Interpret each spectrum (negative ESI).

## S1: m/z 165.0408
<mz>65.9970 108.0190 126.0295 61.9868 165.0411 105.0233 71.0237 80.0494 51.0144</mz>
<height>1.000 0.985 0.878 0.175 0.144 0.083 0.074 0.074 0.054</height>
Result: Composition C6H5N4O2-; not identified further. Observed at 175 s. Energy setting: 60.

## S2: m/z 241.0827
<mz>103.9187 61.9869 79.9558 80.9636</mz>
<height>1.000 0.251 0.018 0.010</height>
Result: Reads as inorganic or metal-containing ion. Observed at 176 s. Energy setting: 60.

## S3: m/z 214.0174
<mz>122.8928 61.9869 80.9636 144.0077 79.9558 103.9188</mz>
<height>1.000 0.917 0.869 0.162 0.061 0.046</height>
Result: Reads as inorganic or metal-containing ion. Observed at 176 s. Energy setting: 60.

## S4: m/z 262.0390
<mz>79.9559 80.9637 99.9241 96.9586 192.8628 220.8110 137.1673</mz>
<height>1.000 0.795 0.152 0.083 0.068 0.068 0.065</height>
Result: Reads as inorganic or metal-containing ion. Observed at 177 s. Energy setting: 60.

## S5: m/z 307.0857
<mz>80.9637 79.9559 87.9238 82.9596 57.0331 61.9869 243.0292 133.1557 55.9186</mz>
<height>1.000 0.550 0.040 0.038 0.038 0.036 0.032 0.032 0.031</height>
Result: Composition C12H19O7S-; not identified further. This scan alone may not settle the call. Some main peaks are unassigned, so the spectrum may be mixed. Observed at 178 s. Energy setting: 60.

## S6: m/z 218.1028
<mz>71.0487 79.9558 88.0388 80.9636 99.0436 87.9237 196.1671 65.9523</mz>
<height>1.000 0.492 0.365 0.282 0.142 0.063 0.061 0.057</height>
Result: Tentative composition C9H16NO5-. Some main peaks are unassigned, so the spectrum may be mixed. Observed at 180 s. Energy setting: 60.

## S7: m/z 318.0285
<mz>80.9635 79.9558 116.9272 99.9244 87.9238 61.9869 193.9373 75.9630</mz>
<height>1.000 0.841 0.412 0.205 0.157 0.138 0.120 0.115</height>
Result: Reads as inorganic or metal-containing ion. Observed at 182 s. Energy setting: 60.

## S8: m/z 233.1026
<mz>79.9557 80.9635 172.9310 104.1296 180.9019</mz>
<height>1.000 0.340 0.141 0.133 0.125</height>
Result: Tentative composition C10H17O6-. Some main peaks are unassigned, so the spectrum may be mixed. Observed at 182 s. Energy setting: 60.

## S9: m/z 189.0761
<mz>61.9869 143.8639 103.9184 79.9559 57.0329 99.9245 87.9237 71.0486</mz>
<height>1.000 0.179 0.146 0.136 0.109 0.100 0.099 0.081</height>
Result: Reads as inorganic or metal-containing ion. Observed at 184 s. Energy setting: 60.

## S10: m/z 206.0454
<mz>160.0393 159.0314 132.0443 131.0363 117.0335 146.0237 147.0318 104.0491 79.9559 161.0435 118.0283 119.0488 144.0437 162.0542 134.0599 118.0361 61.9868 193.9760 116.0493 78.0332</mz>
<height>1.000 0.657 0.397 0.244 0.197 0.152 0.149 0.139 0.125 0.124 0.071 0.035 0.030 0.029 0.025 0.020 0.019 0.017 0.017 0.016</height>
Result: Tentative composition C10H8NO4-. Observed at 186 s. Energy setting: 60.

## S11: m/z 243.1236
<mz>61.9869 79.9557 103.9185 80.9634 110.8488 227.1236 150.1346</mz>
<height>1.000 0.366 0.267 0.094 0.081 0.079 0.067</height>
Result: Reads as inorganic or metal-containing ion. The spectrum may be mixed. Observed at 188 s. Energy setting: 60.

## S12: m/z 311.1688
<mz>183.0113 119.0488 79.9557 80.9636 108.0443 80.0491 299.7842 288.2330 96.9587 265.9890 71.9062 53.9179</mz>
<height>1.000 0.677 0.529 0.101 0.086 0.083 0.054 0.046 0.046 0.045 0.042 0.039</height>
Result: Tentative composition C17H27O3S-. This spectrum alone may not be enough to confirm it. Observed at 188 s. Energy setting: 60.

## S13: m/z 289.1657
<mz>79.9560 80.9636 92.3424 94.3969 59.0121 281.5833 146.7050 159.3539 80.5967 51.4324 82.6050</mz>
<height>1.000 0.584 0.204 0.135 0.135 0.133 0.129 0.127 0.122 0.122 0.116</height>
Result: Tentative composition C14H25O6-. This scan alone may not settle the call. Some main peaks are unassigned, so the spectrum may be mixed. The spectrum may be mixed. Observed at 188 s. Energy setting: 60.

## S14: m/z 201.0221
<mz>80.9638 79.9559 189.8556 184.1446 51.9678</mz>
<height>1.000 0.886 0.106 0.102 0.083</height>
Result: Reads as inorganic or metal-containing ion. Observed at 190 s. Energy setting: 60.

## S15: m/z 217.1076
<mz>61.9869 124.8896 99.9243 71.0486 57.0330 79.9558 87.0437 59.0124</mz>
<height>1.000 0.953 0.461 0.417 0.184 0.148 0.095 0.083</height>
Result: Reads as inorganic or metal-containing ion. This scan alone may not settle the call. Observed at 190 s. Energy setting: 60.

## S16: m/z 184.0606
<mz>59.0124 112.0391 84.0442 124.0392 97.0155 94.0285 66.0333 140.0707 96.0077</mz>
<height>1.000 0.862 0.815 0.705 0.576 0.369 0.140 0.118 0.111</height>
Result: Losses from the precursor: CO2 to 140.0707, C2H4O2 to 124.0392. No confident formula. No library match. Observed at 192 s. Energy setting: 60.

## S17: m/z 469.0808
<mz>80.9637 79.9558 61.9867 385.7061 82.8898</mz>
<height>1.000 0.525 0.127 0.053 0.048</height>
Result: Reads as inorganic or metal-containing ion. Observed at 195 s. Energy setting: 60.

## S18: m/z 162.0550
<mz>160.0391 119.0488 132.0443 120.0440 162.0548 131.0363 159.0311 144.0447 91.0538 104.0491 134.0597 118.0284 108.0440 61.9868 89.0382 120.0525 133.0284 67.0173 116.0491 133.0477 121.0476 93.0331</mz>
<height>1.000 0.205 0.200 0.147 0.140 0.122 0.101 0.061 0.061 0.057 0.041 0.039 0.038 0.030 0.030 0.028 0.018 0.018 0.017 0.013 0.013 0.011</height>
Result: Losses from the precursor: CH2O to 132.0443, C2H2O to 120.0440, HNCO to 119.0488. No confident formula. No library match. Observed at 199 s. Energy setting: 60.

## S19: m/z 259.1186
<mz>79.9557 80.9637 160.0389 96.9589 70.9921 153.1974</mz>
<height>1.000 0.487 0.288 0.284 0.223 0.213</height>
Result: Tentative composition C12H19O6-. This scan alone may not settle the call. Some main peaks are unassigned, so the spectrum may be mixed. Observed at 199 s. Energy setting: 60.

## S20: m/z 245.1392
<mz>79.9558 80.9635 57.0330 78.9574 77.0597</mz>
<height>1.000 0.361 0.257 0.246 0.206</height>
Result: Tentative composition C12H21O5-. This scan alone may not settle the call. Some main peaks are unassigned, so the spectrum may be mixed. Observed at 201 s. Energy setting: 60.

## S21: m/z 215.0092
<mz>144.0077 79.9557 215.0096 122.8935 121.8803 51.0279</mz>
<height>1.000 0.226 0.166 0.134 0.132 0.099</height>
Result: Reads as inorganic or metal-containing ion. This scan alone may not settle the call. The spectrum may be mixed. Observed at 201 s. Energy setting: 60.

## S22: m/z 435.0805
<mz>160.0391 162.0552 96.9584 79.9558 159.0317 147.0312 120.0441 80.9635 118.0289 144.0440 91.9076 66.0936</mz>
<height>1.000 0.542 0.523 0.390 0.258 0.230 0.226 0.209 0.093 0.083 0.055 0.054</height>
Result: Reads as inorganic or metal-containing ion. This scan alone may not settle the call. Observed at 201 s. Energy setting: 60.

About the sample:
Organism or sample type: Rattus norvegicus
MS platform: Thermo Q Exactive Orbitrap
Material: feces
Dose: 100 mg/kg body weight
Health: CCl4-induced liver fibrosis
Time: 2 weeks
Sample: concentration: 100 mg/kg (body weight); sample source: Sily
Project: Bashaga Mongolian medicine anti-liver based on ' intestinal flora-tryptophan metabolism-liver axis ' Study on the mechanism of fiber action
